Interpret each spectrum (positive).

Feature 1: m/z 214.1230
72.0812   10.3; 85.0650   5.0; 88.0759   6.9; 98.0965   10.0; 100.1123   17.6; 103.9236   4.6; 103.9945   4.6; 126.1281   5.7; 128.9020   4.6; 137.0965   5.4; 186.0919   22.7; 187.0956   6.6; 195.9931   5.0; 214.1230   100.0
Best ion formula, uncertain: C14H16NO+. Estimated probability 0.69. Eluted at 185 s.
Peaks: 214.1230 C14H16NO+ precursor; 186.0919 C12H12NO+ loss of C2H4; 137.0965 C9H13O+ loss of C5H3N; 98.0965 C6H12N+ loss of C8H4O; 88.0759 C4H10NO+ loss of C10H6; 85.0650 C5H9O+ loss of C9H7N; 72.0812 C4H10N+ loss of C10H6O

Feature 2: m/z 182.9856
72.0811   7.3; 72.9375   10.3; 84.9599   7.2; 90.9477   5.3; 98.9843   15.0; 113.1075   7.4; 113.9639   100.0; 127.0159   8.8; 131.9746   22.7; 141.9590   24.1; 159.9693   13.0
Likely inorganic or metal-containing ion. Estimated probability 0.80. Eluted at 188 s.

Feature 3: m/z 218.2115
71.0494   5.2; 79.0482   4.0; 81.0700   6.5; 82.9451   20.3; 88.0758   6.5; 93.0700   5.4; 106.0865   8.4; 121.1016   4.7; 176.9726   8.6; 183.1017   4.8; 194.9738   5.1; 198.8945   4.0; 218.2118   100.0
The ion is C12H28NO2+. This scan alone may not settle the call. Eluted at 189 s.

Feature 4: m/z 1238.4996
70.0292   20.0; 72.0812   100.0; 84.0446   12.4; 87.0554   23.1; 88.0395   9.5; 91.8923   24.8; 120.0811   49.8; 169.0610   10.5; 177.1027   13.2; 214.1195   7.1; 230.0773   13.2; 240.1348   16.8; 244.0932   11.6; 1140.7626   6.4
Small ions: 169.0610 C7H9N2O3+, 120.0811 C8H10N+, 88.0395 C3H6NO2+, 87.0554 C3H7N2O+, 84.0446 C4H6NO+, 72.0812 C4H10N+, 70.0292 C3H4NO+. Often a marker: 120.0811 (phenylalanine immonium); isomers are possible. Eluted at 190 s.

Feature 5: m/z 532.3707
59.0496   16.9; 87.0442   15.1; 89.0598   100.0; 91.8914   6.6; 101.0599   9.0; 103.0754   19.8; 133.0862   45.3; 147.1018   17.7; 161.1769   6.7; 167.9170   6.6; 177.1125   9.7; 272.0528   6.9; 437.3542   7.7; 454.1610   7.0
Ion C24H54NO11+, likely [M+NH4]+ of C24H50O11; structure open. Estimated probability 0.87. Eluted at 191 s.
Structure candidates for C24H50O11 [M+NH4]+, most likely first: COCCOCCOCCOCCOCCOCCOCCOCCOCCOCCOC(C)C: 0.17; not listed: 0.83
Peaks: 177.1125 C8H17O4+; 147.1018 C7H15O3+; 133.0862 C6H13O3+; 103.0754 C5H11O2+; 101.0599 C5H9O2+; 89.0598 C4H9O2+; 87.0442 C4H7O2+; 59.0496 C3H7O+

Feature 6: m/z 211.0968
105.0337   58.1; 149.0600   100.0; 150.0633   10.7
Likely 2-(2-Hydroxyethoxy)ethyl benzoate, O=C(OCCOCCO)c1ccccc1 (C11H14O4, [M+H]+). Likely class: Benzene and substituted derivatives. Estimated probability 0.76. Eluted at 192 s.
Structure candidates for C11H14O4 [M+H]+, most likely first: 2-(2-Hydroxyethoxy)ethyl benzoate, O=C(OCCOCCO)c1ccccc1: 0.76; not listed: 0.24
Peaks: 149.0600 C9H9O2+ (*CCOC(=O)c1ccccc1); 105.0337 C7H5O+ benzoyl

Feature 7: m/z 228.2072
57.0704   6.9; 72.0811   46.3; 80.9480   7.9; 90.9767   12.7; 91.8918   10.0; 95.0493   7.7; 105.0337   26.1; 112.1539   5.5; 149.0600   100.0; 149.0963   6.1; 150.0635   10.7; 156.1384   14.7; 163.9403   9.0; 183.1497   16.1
Best ion formula, uncertain: C12H26N3O+. This spectrum alone may not be enough to confirm it. Eluted at 193 s.

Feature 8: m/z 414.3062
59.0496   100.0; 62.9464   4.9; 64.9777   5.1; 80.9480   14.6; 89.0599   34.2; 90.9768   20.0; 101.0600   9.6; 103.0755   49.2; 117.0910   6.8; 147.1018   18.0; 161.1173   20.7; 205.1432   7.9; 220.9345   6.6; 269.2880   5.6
Tentatively 1,5-bis[2-[2-(2-methoxyethoxy)ethoxy]ethoxy]pentane, COCCOCCOCCOCCCCCOCCOCCOCCOC or a related isomer (C19H40O8, [M+NH4]+). Estimated probability 0.51. Eluted at 193 s.
Peaks: 205.1432 C10H21O4+; 161.1173 C8H17O3+; 147.1018 C7H15O3+; 117.0910 C6H13O2+; 103.0755 C5H11O2+; 101.0600 C5H9O2+; 89.0599 C4H9O2+; 59.0496 C3H7O+

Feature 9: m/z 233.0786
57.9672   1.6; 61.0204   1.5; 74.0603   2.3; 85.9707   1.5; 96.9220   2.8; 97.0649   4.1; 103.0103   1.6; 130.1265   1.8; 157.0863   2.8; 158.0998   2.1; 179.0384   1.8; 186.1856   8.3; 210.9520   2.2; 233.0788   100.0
The ion is C11H14NaO4+. This scan alone may not settle the call. Eluted at 193 s.

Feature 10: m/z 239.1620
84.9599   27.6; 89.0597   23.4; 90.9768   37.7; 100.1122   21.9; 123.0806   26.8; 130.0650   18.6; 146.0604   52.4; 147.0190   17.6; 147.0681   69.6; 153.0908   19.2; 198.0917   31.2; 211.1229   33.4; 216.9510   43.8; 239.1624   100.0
Best ion formula, uncertain: C12H24NaO3+. Another ion of the same compound would help confirm this. Eluted at 194 s.

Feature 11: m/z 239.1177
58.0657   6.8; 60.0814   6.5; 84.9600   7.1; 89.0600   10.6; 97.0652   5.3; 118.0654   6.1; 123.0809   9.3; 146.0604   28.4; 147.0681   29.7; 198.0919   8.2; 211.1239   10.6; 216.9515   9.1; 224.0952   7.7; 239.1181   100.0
Ion C15H15N2O+, likely [M+H]+ of C15H14N2O; structure open. This scan alone may not settle the call. Estimated probability 0.81. Eluted at 195 s.
Structure candidates for C15H14N2O [M+H]+, most likely first: Semaxanib, Cc1cc(C)c(C=C2C(O)=Nc3ccccc32)[nH]1: 0.11; not listed: 0.89
Peaks: 239.1181 C15H15N2O+ precursor; 224.0952 C14H12N2O+•; 211.1239 C14H15N2+ loss of CO; 198.0919 C13H12NO+ loss of C2H3N; 147.0681 C9H9NO+•; 146.0604 C9H8NO+ loss of C6H7N; 123.0809 C8H11O+ loss of C7H4N2; 118.0654 C8H8N+ loss of C7H7NO; 97.0652 C6H9O+ loss of C9H6N2; 58.0657 C3H8N+ loss of C12H7NO

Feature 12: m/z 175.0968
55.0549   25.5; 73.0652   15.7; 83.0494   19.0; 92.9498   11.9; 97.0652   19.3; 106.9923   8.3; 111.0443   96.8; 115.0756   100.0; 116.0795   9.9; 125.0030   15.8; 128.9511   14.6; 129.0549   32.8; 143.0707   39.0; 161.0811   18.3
Likely Dimethyl adipate, COC(=O)CCCCC(=O)OC (C8H14O4, [M+H]+). Likely class: Fatty Acyls. Estimated probability 0.77. Eluted at 196 s.
Structure candidates for C8H14O4 [M+H]+, most likely first: Dimethyl adipate, COC(=O)CCCCC(=O)OC: 0.77; not listed: 0.23
Peaks: 161.0811 C7H13O4+ loss of CH2; 143.0707 C7H11O3+ loss of CH4O; 129.0549 C6H9O3+ loss of C2H6O; 115.0756 C6H11O2+ (*CCCCC(=O)OC); 111.0443 C6H7O2+ loss of C2H8O2; 97.0652 C6H9O+ loss of C2H6O3; 83.0494 C5H7O+ loss of C3H8O3; 73.0652 C4H9O+ loss of C4H6O3; 55.0549 C4H7+ loss of C4H8O4

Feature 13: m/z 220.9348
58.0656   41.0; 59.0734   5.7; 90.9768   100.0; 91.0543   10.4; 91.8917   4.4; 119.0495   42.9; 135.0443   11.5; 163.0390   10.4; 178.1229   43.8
Unknown. Eluted at 197 s.

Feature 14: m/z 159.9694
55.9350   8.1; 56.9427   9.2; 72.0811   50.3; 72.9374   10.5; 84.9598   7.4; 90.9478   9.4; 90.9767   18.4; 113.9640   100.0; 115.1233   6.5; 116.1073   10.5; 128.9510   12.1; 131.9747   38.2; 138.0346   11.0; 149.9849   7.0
Likely inorganic or metal-containing ion. Estimated probability 0.80. Eluted at 199 s.

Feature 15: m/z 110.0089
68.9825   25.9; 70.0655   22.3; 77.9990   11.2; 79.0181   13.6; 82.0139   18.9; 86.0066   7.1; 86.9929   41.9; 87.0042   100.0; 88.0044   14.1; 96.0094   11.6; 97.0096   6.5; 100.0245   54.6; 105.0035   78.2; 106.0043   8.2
Probably not a sample metabolite as such: magnesium adduct ion, MgC3H4NO2+. Estimated probability 0.94. Eluted at 200 s.

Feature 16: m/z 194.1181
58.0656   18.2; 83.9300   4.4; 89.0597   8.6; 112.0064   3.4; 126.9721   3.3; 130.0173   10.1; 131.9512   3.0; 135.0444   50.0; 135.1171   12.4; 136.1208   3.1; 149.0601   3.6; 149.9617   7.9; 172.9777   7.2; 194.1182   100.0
Best ion formula, uncertain: C11H16NO2+. Estimated probability 0.62. Eluted at 200 s.
Structure candidates, most likely first: (3-carboxyphenyl)methyl-trimethylazanium, C[N+](C)(C)Cc1cccc(C(=O)O)c1 as [M]+: 0.34; (4-carboxyphenyl)methyl-trimethylazanium, C[N+](C)(C)Cc1ccc(C(=O)O)cc1 as [M]+: 0.12; 1,3-Benzodioxolylbutanamine, CCC(N)Cc1ccc2c(c1)OCO2 as [M+H]+: 0.05; not listed: 0.49
Peaks: 194.1182 C11H16NO2+ precursor; 149.0601 C9H9O2+ loss of C2H7N; 135.1171 C10H15+ loss of CHNO2; 135.0444 C8H7O2+ loss of C3H9N; 58.0656 C3H8N+ loss of C8H8O2

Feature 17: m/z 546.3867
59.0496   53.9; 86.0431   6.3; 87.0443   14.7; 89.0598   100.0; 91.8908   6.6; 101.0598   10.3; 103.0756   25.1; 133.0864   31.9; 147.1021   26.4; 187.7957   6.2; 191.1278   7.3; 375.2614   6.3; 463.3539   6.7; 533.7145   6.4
Best ion formula, uncertain: C25H56NO11+. Estimated probability 0.61. Eluted at 201 s.
Structure candidates for C25H52O11 [M+NH4]+, most likely first: CCCCOCCOCCOCCOCCOCCOCCOCCOCCOCCOCCOC: 0.24; not listed: 0.76
Peaks: 191.1278 C9H19O4+; 147.1021 C7H15O3+; 133.0864 C6H13O3+; 103.0756 C5H11O2+; 101.0598 C5H9O2+; 89.0598 C4H9O2+; 87.0443 C4H7O2+; 59.0496 C3H7O+

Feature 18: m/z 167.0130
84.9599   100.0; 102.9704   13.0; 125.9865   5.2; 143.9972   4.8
Likely inorganic or metal-containing ion. Estimated probability 0.80. Eluted at 201 s.

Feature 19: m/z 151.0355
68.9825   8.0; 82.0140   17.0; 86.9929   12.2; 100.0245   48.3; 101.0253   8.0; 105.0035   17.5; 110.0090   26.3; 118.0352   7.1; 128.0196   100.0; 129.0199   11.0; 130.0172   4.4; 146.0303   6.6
Probably not a sample metabolite as such: magnesium adduct ion, MgC5H7N2O2+. Estimated probability 0.79. Eluted at 203 s.

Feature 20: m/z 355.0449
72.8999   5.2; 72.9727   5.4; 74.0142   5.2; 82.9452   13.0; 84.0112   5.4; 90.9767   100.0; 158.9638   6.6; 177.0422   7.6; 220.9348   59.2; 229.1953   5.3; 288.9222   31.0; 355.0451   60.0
Likely inorganic or metal-containing ion. Estimated probability 0.80. Eluted at 205 s.

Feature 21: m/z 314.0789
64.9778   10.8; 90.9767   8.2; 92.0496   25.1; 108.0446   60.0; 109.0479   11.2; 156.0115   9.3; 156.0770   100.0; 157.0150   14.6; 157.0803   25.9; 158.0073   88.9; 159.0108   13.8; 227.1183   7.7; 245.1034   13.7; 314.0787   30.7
Small ions: 156.0770 C6H10N3O2+, 108.0446 C6H6NO+, 92.0496 C6H6N+. Eluted at 205 s.

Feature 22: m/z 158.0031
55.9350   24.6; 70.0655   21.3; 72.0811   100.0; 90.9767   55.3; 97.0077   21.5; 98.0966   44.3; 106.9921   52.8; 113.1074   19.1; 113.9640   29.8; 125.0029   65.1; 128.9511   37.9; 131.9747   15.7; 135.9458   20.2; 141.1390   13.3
Unknown. Eluted at 206 s.

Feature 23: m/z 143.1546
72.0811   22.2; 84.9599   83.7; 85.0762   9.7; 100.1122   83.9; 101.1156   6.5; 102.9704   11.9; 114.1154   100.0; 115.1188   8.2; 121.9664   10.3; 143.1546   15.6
Ion C8H19N2+, likely [M+H]+ of C8H18N2; structure open. Estimated probability 0.75. Eluted at 208 s.
Peaks: 143.1546 C8H19N2+ precursor; 100.1122 C6H14N+ loss of C2H5N; 85.0762 C4H9N2+ loss of C4H10; 72.0811 C4H10N+ loss of C4H9N

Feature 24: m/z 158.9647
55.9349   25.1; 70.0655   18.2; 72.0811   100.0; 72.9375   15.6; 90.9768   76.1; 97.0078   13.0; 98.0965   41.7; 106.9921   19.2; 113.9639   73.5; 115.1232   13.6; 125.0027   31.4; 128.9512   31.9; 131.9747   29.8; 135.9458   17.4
Likely inorganic or metal-containing ion. This scan alone may not settle the call. Estimated probability 0.78. Eluted at 213 s.

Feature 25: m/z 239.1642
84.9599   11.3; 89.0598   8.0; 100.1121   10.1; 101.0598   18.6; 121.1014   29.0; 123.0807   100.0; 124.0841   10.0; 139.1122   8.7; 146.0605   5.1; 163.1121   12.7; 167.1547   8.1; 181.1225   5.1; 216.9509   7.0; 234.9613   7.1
Ion C14H23O3+, likely [M+H]+ of C14H22O3; structure open. This scan alone may not settle the call. Estimated probability 0.81. Eluted at 217 s.
Peaks: 181.1225 C11H17O2+ loss of C3H6O; 163.1121 C11H15O+ loss of C3H8O2; 139.1122 C9H15O+ loss of C5H8O2; 123.0807 C8H11O+ loss of C6H12O2; 121.1014 C9H13+ loss of C5H10O3; 101.0598 C5H9O2+ loss of C9H14O

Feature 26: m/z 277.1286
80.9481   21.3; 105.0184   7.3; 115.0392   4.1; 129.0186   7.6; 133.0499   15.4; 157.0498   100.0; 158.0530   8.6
Likely Triethyl citrate, CCOC(=O)CC(O)(CC(=O)OCC)C(=O)OCC (C12H20O7, [M+H]+). Likely class: Carboxylic acids and derivatives. Estimated probability 0.76. Eluted at 218 s.
Structure candidates for C12H20O7 [M+H]+, most likely first: Triethyl citrate, CCOC(=O)CC(O)(CC(=O)OCC)C(=O)OCC: 0.76; not listed: 0.24
Peaks: 157.0498 C7H9O4+ loss of C5H12O3; 133.0499 C5H9O4+ loss of C7H12O3; 129.0186 C5H5O4+ loss of C7H16O3; 115.0392 C5H7O3+ loss of C7H14O4; 105.0184 C3H5O4+ loss of C9H16O3

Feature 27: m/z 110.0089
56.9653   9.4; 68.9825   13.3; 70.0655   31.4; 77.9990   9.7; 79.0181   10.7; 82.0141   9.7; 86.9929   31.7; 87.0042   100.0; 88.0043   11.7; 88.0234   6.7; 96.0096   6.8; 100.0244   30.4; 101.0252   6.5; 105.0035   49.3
Probably not a sample metabolite as such: magnesium adduct ion, MgC3H4NO2+. Estimated probability 0.94. Eluted at 220 s.

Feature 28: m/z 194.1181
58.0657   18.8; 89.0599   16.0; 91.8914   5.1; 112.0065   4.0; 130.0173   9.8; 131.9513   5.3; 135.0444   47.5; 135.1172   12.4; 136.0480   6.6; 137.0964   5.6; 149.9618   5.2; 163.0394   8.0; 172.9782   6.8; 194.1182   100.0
Best ion formula, uncertain: C11H16NO2+. Estimated probability 0.66. Eluted at 221 s.
Structure candidates for C11H16NO2 [M]+, most likely first: (3-carboxyphenyl)methyl-trimethylazanium, C[N+](C)(C)Cc1cccc(C(=O)O)c1: 0.38; (4-carboxyphenyl)methyl-trimethylazanium, C[N+](C)(C)Cc1ccc(C(=O)O)cc1: 0.05; not listed: 0.57
Peaks: 194.1182 C11H16NO2+ precursor; 137.0964 C9H13O+ loss of C2H3NO; 135.1172 C10H15+ loss of CHNO2; 135.0444 C8H7O2+ loss of C3H9N; 58.0657 C3H8N+ loss of C8H8O2

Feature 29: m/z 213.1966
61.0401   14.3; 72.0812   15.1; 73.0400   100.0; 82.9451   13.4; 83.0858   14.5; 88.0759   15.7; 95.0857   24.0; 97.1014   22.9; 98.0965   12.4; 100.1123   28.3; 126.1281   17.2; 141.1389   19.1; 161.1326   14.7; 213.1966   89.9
Ion C12H25N2O+, likely [M+H]+ of C12H24N2O; structure open. Estimated probability 0.86. Eluted at 223 s.
Peaks: 213.1966 C12H25N2O+ precursor; 141.1389 C8H17N2+ loss of C4H8O; 126.1281 C8H16N+ loss of C4H9NO; 100.1123 C6H14N+ loss of C6H11NO; 98.0965 C6H12N+ loss of C6H13NO; 97.1014 C7H13+ loss of C5H12N2O; 95.0857 C7H11+ loss of C5H14N2O; 88.0759 C4H10NO+ loss of C8H15N; 83.0858 C6H11+ loss of C6H14N2O; 73.0400 C2H5N2O+ loss of C10H20; 72.0812 C4H10N+ loss of C8H15NO

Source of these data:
Organism: Homo sapiens
Mass spectrometer: Q Exactive
Material: serum
Dataset: U19 T1000 Serum Untargeted Metabolomics
Keywords: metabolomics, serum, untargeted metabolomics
